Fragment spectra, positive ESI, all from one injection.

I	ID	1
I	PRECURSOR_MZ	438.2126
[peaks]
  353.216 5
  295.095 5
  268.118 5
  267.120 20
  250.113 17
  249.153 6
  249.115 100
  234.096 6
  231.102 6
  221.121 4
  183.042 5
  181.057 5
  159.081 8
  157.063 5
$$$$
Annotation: Ion formula probably C22H32NO8+. Much of the strong signal is not assigned to this ion. tR 3.1 min.

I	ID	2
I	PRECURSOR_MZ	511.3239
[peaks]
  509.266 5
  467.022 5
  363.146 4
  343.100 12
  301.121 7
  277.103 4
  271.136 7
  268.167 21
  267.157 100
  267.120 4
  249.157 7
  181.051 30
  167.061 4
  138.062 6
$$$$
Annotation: Ion formula C26H48NaO8+; adduct and structure open. A better scan would help confirm this. (p = 0.96). tR 3.1 min.
Peaks:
267.120 C12H20NaO5+
268.167 C15H24O4+•

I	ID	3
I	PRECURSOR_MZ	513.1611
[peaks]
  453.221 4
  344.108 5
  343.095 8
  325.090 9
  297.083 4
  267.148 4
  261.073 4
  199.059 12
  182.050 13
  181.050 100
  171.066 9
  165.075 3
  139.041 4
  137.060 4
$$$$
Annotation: Likely formula C23H28O13 ([M+H]+, ion C23H29O13+). Likely class: Tannins. (p = 0.89). tR 3.0 min.
Peaks:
171.066 C8H11O4+
181.050 C9H9O4+
199.059 C9H11O5+
297.083 C10H17O10+
325.090 C15H17O8+

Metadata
Sample origin: Homo sapiens
MS platform: maXis
Preparation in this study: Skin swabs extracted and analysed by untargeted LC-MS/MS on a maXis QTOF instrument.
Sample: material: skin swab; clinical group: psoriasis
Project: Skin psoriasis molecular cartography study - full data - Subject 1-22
